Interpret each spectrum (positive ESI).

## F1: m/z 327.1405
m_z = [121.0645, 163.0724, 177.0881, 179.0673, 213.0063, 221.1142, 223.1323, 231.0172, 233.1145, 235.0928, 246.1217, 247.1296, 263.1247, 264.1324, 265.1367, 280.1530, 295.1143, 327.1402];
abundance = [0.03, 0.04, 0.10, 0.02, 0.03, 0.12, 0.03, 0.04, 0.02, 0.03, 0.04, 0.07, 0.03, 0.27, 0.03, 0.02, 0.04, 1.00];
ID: Ion formula probably C14H24NaO7+. (p = 0.60). Observed at 0.7 min.
Peak assignments: 121.0645: C8H9O+ | 163.0724: C8H12NaO2+ (C6H12O5 lost) | 177.0881: C9H14NaO2+ (C5H10O5 lost) | 179.0673: C8H12NaO3+ (C6H12O4 lost) | 221.1142: C11H18NaO3+ (C3H6O4 lost) | 223.1323: C13H19O3+ (CH5NaO4 lost) | 233.1145: C12H18NaO3+ (C2H6O4 lost) | 235.0928: C11H16NaO4+ (C3H8O3 lost) | 247.1296: C13H20NaO3+ (CH4O4 lost) | 263.1247: C13H20NaO4+ (CH2O2 + H2O lost) | 295.1143: C13H20NaO6+ (CH4O lost) | 327.1402: precursor

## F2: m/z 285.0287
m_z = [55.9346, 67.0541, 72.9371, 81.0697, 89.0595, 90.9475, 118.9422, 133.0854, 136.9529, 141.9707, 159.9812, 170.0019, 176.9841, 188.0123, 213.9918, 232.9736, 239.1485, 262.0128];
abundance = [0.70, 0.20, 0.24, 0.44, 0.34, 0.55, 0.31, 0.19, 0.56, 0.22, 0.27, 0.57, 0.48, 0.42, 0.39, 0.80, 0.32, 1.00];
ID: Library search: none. No formula scored well. Low-mass fragments fit 133.0854 C6H13O3+, 89.0595 C4H9O2+, 81.0697 C6H9+, 67.0541 C5H7+. Commonly read as 133.0854 (polyethylene glycol unit), 89.0595 (polyethylene glycol unit), though other structures fit. Observed at 1.0 min.

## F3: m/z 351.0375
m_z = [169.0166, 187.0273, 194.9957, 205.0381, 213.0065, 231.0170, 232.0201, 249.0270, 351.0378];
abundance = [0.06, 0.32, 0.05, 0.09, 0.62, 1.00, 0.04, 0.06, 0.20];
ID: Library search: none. Candidate ion formulas, none certain: C12H17O8P2+, score 0.17. Observed at 0.6 min.

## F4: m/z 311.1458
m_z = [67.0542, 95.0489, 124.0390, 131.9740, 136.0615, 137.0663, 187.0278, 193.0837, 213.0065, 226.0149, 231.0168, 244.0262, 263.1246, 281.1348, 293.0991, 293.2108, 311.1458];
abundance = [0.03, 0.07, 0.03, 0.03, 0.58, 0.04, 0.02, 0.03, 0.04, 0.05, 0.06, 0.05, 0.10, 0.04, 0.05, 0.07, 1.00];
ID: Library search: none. No formula scored well. Low-mass fragments fit 136.0615 C5H6N5+, 95.0489 C6H7O+. Commonly read as 136.0615 (protonated adenine), though other structures fit. Observed at 0.6 min.

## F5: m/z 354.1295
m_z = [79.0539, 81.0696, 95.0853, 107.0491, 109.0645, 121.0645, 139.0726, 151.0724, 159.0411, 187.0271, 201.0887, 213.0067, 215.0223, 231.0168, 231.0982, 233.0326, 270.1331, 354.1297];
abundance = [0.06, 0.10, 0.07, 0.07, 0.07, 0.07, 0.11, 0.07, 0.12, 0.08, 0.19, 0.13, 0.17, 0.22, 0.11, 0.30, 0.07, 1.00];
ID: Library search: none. No formula scored well. Low-mass fragments fit 121.0645 C8H9O+, 109.0645 C7H9O+, 107.0491 C7H7O+, 95.0853 C7H11+, 81.0696 C6H9+, 79.0539 C6H7+. Observed at 0.8 min.

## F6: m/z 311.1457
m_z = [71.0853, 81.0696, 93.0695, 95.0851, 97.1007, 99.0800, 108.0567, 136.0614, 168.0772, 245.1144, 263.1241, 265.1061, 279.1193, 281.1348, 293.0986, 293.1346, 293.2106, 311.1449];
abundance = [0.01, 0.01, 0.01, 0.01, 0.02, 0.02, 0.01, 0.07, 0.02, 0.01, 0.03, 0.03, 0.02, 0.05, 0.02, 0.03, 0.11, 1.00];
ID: Ion formula probably C14H24NaO6+. This ion alone may not settle the call. (p = 0.65). Observed at 1.1 min.
Peak assignments: 71.0853: C5H11+ | 81.0696: C6H9+ | 93.0695: C7H9+ | 95.0851: C7H11+ | 97.1007: C7H13+ | 99.0800: C6H11O+ | 108.0567: C7H8O+• | 168.0772: C9H12O3+• | 263.1241: C13H20NaO4+ (CH4O2 lost) | 279.1193: C13H20NaO5+ (CH4O lost) | 281.1348: C13H22NaO5+ (CH2O lost) | 293.1346: C14H22NaO5+ (H2O lost) | 311.1449: precursor

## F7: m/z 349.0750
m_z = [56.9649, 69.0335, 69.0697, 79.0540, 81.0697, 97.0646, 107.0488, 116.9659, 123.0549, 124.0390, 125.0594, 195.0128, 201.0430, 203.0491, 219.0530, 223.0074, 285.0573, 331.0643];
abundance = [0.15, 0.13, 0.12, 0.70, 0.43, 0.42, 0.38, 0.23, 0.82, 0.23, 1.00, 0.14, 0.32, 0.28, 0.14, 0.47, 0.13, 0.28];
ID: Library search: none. No formula scored well. Losses from the precursor: H2O to 331.0643. Low-mass fragments fit 125.0594 C7H9O2+, 124.0390 C6H6NO2+, 123.0549 C6H7N2O+, 107.0488 C7H7O+, 97.0646 C6H9O+, 81.0697 C6H9+, 79.0540 C6H7+, 69.0697 C5H9+, 69.0335 C4H5O+. Observed at 1.4 min.

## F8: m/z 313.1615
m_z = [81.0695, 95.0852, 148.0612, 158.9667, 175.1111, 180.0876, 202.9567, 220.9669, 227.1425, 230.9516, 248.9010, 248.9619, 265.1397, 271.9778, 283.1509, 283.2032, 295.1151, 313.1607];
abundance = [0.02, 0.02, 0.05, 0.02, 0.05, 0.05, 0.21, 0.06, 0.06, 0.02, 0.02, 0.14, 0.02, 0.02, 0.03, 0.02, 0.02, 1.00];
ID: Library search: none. No formula scored well. Losses from the precursor: CH2O to 283.1509. Low-mass fragments fit 148.0612 C6H6N5+, 95.0852 C7H11+, 81.0695 C6H9+. Observed at 1.0 min.

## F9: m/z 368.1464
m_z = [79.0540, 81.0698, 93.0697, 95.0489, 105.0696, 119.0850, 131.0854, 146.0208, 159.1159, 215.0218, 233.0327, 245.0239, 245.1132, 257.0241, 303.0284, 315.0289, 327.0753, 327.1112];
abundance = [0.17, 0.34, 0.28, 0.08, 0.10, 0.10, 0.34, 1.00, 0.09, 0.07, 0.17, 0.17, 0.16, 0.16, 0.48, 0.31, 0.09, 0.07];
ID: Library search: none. No formula scored well. Low-mass fragments fit 159.1159 C12H15+, 131.0854 C10H11+, 119.0850 C9H11+, 105.0696 C8H9+, 95.0489 C6H7O+, 93.0697 C7H9+, 81.0698 C6H9+, 79.0540 C6H7+. Observed at 0.9 min.

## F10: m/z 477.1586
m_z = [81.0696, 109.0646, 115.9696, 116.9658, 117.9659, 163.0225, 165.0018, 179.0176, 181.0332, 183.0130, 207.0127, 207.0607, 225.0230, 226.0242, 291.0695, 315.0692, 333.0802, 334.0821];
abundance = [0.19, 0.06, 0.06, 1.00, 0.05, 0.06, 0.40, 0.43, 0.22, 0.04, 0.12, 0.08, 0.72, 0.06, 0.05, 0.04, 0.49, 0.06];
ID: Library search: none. No formula scored well. Low-mass fragments fit 109.0646 C7H9O+, 81.0696 C6H9+. Observed at 1.3 min.

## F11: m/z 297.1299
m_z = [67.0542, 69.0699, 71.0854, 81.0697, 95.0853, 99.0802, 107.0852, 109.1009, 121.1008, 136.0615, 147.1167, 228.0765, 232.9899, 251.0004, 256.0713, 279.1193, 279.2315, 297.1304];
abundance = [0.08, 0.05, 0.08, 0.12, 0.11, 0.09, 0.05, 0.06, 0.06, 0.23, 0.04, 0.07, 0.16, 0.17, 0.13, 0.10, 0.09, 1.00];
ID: Composition C13H22NaO6+; not identified further. This ion alone may not settle the call. (p = 0.96). Observed at 1.0 min.
Peak assignments: 67.0542: C5H7+ | 69.0699: C5H9+ | 71.0854: C5H11+ | 81.0697: C6H9+ | 95.0853: C7H11+ | 99.0802: C6H11O+ (C7H11NaO5 lost) | 107.0852: C8H11+ (C5H11NaO6 lost) | 109.1009: C8H13+ (C5H9NaO6 lost) | 147.1167: C11H15+ (C2H7NaO6 lost) | 279.1193: C13H20NaO5+ (H2O lost) | 297.1304: precursor

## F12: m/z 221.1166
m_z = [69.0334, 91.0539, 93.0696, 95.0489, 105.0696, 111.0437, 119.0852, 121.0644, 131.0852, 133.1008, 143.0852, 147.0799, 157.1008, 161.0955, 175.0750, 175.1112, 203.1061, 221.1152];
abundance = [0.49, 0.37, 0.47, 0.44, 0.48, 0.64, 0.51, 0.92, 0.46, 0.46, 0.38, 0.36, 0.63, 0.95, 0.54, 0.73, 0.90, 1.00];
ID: C13H17O3+; most likely C13H16O3 as [M+H]+. No structure assigned. (p = 0.84). Observed at 1.3 min.
Peak assignments: 69.0334: C4H5O+ (C9H12O2 lost) | 91.0539: C7H7+ (C6H10O3 lost) | 93.0696: C7H9+ (C6H8O3 lost) | 95.0489: C6H7O+ (C7H10O2 lost) | 105.0696: C8H9+ (C5H8O3 lost) | 111.0437: C6H7O2+ (C7H10O lost) | 119.0852: C9H11+ (C4H6O3 lost) | 121.0644: C8H9O+ (C5H8O2 lost) | 131.0852: C10H11+ (C3H6O3 lost) | 133.1008: C10H13+ (C3H4O3 lost) | 143.0852: C11H11+ (C2H6O3 lost) | 147.0799: C10H11O+ (C3H6O2 lost) | 157.1008: C12H13+ (CH2O2 + H2O lost) | 161.0955: C11H13O+ (C2H4O2 lost) | 175.0750: C11H11O2+ (C2H6O lost) | 175.1112: C12H15O+ (CH2O2 lost) | 203.1061: C13H15O2+ (H2O lost) | 221.1152: precursor

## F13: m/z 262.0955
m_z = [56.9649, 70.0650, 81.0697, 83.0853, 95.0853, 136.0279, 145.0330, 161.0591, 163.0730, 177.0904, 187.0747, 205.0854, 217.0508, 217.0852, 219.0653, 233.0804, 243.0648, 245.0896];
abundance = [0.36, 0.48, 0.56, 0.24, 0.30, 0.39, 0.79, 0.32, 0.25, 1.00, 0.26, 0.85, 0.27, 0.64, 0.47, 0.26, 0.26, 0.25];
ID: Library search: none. No formula scored well. Low-mass fragments fit 95.0853 C7H11+, 83.0853 C6H11+, 81.0697 C6H9+, 70.0650 C4H8N+. Commonly read as 70.0650 (proline immonium), though other structures fit. Observed at 1.3 min.

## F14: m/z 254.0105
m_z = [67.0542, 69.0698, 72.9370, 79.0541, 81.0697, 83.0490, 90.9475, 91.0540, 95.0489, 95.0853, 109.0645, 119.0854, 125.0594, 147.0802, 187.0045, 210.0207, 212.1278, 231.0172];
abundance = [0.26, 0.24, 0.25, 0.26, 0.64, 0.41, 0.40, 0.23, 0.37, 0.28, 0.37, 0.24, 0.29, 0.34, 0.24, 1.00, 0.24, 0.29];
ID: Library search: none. No formula scored well. Losses from the precursor: CO2 to 210.0207. Low-mass fragments fit 95.0489 C6H7O+, 91.0540 C7H7+, 79.0541 C6H7+. Commonly read as 91.0540 (benzyl or tropylium), though other structures fit. Observed at 0.8 min.

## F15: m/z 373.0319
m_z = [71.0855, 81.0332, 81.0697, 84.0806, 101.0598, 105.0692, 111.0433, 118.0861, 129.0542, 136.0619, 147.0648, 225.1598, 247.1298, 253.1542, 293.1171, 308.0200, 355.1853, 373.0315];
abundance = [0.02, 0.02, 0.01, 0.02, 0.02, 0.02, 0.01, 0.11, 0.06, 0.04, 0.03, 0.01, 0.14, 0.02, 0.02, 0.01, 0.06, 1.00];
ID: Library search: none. No formula scored well. Low-mass fragments fit 147.0648 C6H11O4+, 129.0542 C6H9O3+, 118.0861 C5H12NO2+, 105.0692 C8H9+, 101.0598 C5H9O2+, 84.0806 C5H10N+, 81.0697 C6H9+, 81.0332 C5H5O+, 71.0855 C5H11+. Observed at 1.0 min.

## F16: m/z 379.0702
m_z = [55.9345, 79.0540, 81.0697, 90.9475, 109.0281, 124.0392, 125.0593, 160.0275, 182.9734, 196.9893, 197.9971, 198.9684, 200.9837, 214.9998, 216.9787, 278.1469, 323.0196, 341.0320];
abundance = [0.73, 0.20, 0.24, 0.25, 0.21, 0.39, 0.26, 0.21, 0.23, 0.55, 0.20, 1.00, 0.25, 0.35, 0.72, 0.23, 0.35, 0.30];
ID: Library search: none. No formula scored well. Low-mass fragments fit 125.0593 C7H9O2+, 124.0392 C6H6NO2+, 109.0281 C6H5O2+, 81.0697 C6H9+, 79.0540 C6H7+. Observed at 1.4 min.

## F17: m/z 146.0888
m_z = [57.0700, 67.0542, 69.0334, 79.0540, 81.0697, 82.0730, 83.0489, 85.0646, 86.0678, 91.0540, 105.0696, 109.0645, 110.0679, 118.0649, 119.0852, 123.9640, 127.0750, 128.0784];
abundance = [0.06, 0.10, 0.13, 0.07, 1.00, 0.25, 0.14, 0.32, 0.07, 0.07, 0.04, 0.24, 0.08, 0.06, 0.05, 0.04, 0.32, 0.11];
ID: C7H13O3+; most likely C7H12O3 as [M+H]+. No structure assigned. The selected precursor is its M+1 isotope peak. (p = 0.89). Observed at 1.4 min.

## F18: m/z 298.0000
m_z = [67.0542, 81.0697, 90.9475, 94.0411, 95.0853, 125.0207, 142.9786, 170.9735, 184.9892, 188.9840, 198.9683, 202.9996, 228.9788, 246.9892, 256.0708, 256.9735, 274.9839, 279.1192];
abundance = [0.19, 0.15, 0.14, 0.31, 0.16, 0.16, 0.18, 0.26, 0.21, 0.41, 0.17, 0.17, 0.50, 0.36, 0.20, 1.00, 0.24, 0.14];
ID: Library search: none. Candidate ion formulas, none certain: C11H8NO7S+, score 0.28. Low-mass fragments fit 95.0853 C7H11+, 81.0697 C6H9+, 67.0542 C5H7+. Observed at 0.7 min.

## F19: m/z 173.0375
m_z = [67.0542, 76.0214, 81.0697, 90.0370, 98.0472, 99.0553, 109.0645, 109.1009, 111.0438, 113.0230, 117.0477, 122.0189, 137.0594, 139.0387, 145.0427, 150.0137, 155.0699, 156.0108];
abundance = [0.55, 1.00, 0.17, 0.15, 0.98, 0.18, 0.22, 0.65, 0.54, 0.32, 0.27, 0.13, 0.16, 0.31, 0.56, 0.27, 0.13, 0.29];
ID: C6H9N2O2S+; most likely C6H8N2O2S as [M+H]+. No structure assigned. (p = 0.84). Observed at 0.7 min.
Peak assignments: 67.0542: C5H7+ (CH2N2O2S lost) | 76.0214: C2H6NS+ (C4H3NO2 lost) | 81.0697: C6H9+ (N2O2S lost) | 90.0370: C3H8NS+ (C3HNO2 lost) | 99.0553: C4H7N2O+ (C2H2OS lost) | 111.0438: C6H7O2+ (H2N2S lost) | 117.0477: C4H9N2S+ (C2O2 lost) | 145.0427: C5H9N2OS+ (CO lost) | 156.0108: C6H6NO2S+ (NH3 lost)

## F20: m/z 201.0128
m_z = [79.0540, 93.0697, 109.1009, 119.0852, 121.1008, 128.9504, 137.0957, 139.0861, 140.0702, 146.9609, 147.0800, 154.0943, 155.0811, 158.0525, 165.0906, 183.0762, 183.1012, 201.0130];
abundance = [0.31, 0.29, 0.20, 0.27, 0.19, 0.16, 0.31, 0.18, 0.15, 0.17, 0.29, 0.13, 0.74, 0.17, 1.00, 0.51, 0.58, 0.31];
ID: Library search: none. No formula scored well. Observed at 0.7 min.

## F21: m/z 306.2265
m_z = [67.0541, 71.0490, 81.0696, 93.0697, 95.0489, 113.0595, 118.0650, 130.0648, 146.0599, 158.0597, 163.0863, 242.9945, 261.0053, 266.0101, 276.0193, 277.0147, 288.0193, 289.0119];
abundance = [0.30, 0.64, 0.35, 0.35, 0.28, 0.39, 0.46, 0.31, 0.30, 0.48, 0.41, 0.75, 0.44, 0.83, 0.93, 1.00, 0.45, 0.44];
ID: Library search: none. No formula scored well. Low-mass fragments fit 118.0650 C8H8N+, 95.0489 C6H7O+, 93.0697 C7H9+, 81.0696 C6H9+, 71.0490 C4H7O+, 67.0541 C5H7+. Observed at 1.1 min.

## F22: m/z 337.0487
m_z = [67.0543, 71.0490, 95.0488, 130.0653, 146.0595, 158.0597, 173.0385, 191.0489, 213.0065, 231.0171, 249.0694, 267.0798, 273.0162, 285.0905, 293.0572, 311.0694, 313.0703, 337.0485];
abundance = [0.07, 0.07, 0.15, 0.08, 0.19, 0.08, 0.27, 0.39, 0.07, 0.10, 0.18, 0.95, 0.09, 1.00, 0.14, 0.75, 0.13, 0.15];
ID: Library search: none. No formula scored well. Low-mass fragments fit 130.0653 C9H8N+, 95.0488 C6H7O+, 71.0490 C4H7O+, 67.0543 C5H7+. Observed at 0.7 min.

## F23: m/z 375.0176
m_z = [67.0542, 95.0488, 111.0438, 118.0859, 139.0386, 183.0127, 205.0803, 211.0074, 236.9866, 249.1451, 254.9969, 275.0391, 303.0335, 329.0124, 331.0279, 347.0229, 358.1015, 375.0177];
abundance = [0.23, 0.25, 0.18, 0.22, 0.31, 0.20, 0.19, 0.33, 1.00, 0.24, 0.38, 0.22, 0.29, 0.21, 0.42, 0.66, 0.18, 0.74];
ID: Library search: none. Candidate ion formulas, none certain: C13H16BrN2O6+, score 0.18. Losses from the precursor: CO to 347.0229, CO2 to 331.0279, CH2O2 to 329.0124. Low-mass fragments fit 139.0386 C7H7O3+, 118.0859 C5H12NO2+, 111.0438 C6H7O2+, 95.0488 C6H7O+, 67.0542 C5H7+. Observed at 0.7 min.

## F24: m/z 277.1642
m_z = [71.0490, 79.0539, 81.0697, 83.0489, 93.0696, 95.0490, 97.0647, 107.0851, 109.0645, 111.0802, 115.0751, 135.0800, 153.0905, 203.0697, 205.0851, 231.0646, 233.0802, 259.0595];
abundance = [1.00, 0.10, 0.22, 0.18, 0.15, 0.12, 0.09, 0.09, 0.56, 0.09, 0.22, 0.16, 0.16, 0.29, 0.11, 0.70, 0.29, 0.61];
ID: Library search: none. No formula scored well. Low-mass fragments fit 115.0751 C6H11O2+, 111.0802 C7H11O+, 97.0647 C6H9O+, 83.0489 C5H7O+, 81.0697 C6H9+, 71.0490 C4H7O+. Observed at 0.5 min.

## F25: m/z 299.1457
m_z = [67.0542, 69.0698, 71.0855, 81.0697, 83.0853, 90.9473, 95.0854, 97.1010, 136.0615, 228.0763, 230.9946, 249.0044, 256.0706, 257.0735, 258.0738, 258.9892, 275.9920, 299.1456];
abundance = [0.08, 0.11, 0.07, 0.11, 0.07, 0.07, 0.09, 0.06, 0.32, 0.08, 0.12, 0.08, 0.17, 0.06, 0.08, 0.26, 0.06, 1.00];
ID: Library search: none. No formula scored well. Low-mass fragments fit 136.0615 C5H6N5+, 97.1010 C7H13+, 95.0854 C7H11+, 83.0853 C6H11+, 81.0697 C6H9+, 71.0855 C5H11+, 69.0698 C5H9+, 67.0542 C5H7+. Commonly read as 136.0615 (protonated adenine), though other structures fit. Observed at 0.9 min.

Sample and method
Sample origin: Alternaria
Acquired on: Q Exactive
Run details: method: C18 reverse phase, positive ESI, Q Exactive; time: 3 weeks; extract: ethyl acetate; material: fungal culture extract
Dataset: Chemical and Genetic Fungal Diversity
Tags: LCMS, ALTERNARIA
Accession: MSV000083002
